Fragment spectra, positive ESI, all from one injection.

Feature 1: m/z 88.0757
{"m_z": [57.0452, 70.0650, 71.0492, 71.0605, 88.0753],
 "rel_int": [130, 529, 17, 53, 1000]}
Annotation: Small ions: 70.0650 C4H8N+, 57.0452 C2H5N2+. It comes off at 702 s.

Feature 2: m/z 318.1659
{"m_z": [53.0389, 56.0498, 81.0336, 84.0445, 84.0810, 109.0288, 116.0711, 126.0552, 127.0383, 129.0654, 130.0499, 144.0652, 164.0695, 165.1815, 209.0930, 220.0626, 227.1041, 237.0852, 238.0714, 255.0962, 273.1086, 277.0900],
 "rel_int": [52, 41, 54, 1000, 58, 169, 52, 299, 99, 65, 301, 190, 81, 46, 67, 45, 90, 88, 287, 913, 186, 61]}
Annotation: Small ions: 144.0652 C6H10NO3+, 130.0499 C5H8NO3+, 129.0654 C5H9N2O2+, 126.0552 C6H8NO2+, 116.0711 C5H10NO2+, 109.0288 C6H5O2+, 84.0810 C5H10N+, 84.0445 C4H6NO+, 81.0336 C5H5O+, 53.0389 C4H5+. It comes off at 702 s.

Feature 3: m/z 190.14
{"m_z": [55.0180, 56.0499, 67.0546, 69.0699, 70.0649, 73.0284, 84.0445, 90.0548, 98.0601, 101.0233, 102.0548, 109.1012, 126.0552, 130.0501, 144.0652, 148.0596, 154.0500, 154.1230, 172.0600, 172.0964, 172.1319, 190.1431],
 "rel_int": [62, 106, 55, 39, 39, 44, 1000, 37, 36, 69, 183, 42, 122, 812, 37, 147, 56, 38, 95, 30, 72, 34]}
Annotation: Unknown. It comes off at 702 s.

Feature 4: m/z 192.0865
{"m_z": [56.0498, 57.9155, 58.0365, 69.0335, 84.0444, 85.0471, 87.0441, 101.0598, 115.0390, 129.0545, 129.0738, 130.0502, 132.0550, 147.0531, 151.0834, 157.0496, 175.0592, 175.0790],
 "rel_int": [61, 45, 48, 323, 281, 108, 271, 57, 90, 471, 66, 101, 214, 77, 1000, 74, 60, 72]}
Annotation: Small ions: 130.0502 C5H8NO3+, 129.0545 C6H9O3+, 115.0390 C5H7O3+, 101.0598 C5H9O2+, 87.0441 C4H7O2+, 84.0444 C4H6NO+, 69.0335 C4H5O+, 56.0498 C3H6N+. It comes off at 705 s.

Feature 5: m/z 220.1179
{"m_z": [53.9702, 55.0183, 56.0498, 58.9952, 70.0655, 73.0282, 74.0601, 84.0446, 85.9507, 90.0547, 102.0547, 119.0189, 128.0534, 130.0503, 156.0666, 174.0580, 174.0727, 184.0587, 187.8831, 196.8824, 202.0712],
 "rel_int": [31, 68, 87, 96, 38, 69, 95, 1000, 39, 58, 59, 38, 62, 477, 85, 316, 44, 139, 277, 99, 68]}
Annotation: Small ions: 102.0547 C4H8NO2+, 90.0547 C3H8NO2+, 84.0446 C4H6NO+, 74.0601 C3H8NO+, 73.0282 C3H5O2+, 56.0498 C3H6N+, 55.0183 C3H3O+. It comes off at 705 s.

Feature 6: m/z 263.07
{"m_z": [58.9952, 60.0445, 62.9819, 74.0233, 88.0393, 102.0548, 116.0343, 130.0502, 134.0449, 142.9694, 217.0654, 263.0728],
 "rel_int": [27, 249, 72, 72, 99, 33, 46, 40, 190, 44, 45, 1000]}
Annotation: Small ions: 130.0502 C5H8NO3+, 116.0343 C4H6NO3+, 102.0548 C4H8NO2+, 88.0393 C3H6NO2+, 74.0233 C2H4NO2+, 60.0445 C2H6NO+. It comes off at 713 s.

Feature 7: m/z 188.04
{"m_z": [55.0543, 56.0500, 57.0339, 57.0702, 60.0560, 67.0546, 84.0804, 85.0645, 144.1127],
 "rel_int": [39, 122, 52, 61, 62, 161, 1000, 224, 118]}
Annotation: Small ions: 57.0339 C3H5O+. It comes off at 716 s.

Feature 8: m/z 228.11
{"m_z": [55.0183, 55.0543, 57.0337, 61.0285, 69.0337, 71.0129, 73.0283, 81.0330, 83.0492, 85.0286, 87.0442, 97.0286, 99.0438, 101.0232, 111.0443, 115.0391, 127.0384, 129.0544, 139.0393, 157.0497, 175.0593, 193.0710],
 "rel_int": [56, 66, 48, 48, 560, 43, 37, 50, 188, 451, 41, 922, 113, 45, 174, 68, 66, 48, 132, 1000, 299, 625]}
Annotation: Small ions: 157.0497 C7H9O4+, 83.0492 C5H7O+, 69.0337 C4H5O+, 55.0543 C4H7+, 55.0183 C3H3O+. It comes off at 733 s.

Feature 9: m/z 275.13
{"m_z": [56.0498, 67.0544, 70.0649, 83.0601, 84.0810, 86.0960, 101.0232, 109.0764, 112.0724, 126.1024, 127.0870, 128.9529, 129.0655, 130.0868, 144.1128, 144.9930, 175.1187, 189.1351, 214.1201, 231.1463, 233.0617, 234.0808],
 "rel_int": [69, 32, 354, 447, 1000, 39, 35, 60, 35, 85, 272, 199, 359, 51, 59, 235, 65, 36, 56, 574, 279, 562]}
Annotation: Small ions: 144.1128 C6H14N3O+, 126.1024 C6H12N3+, 109.0764 C6H9N2+, 84.0810 C5H10N+, 83.0601 C4H7N2+, 70.0649 C4H8N+, 56.0498 C3H6N+. It comes off at 740 s.

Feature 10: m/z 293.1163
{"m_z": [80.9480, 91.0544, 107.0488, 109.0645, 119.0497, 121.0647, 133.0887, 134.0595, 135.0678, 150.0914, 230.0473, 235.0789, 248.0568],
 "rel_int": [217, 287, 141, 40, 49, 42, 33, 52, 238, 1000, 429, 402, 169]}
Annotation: Small ions: 150.0914 C9H12NO+, 107.0488 C7H7O+, 91.0544 C7H7+. It comes off at 746 s.

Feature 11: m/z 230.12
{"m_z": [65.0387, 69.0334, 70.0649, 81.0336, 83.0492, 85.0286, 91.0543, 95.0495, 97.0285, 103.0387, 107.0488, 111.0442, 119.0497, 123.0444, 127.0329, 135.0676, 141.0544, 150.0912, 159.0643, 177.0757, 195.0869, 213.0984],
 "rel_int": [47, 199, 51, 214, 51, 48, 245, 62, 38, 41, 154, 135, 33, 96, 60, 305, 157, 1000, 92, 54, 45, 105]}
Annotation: Small ions: 111.0442 C6H7O2+, 95.0495 C6H7O+, 83.0492 C5H7O+, 81.0336 C5H5O+, 70.0649 C4H8N+, 69.0334 C4H5O+. It comes off at 746 s.

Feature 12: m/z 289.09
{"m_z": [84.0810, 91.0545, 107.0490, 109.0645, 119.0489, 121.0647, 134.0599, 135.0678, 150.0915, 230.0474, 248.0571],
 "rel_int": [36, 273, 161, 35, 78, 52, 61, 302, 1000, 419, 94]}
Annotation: Small ions: 121.0647 C8H9O+, 119.0489 C8H7O+, 107.0490 C7H7O+, 91.0545 C7H7+. It comes off at 751 s.

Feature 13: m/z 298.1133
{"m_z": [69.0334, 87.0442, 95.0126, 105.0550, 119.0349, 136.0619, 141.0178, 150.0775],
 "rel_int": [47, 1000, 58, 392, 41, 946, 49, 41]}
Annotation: Small ions: 136.0619 C5H6N5+, 105.0550 C4H9O3+, 95.0126 C5H3O2+, 87.0442 C4H7O2+. It comes off at 759 s.

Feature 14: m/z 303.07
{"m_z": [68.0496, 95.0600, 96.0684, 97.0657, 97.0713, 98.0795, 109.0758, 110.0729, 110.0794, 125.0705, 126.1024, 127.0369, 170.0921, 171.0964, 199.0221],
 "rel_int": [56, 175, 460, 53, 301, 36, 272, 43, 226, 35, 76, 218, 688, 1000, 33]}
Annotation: Small ions: 109.0758 C6H9N2+, 95.0600 C5H7N2+, 68.0496 C4H6N+. It comes off at 760 s.

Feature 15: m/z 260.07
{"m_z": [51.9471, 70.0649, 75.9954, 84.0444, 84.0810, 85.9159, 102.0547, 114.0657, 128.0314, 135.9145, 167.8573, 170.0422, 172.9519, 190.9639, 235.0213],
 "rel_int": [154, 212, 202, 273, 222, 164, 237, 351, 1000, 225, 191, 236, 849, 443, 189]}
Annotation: Small ions: 102.0547 C4H8NO2+, 84.0810 C5H10N+, 84.0444 C4H6NO+, 70.0649 C4H8N+. It comes off at 772 s.

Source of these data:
Sample origin: Homo sapiens
Acquired on: Q Exactive
Run details: smoking: NonSmoker; clinical group: resistant hypertension patients; material: urine; extract: chloroform/methanol/water (1:3:1); method: pHILIC, Q Exactive, positive mode MS/MS
Project: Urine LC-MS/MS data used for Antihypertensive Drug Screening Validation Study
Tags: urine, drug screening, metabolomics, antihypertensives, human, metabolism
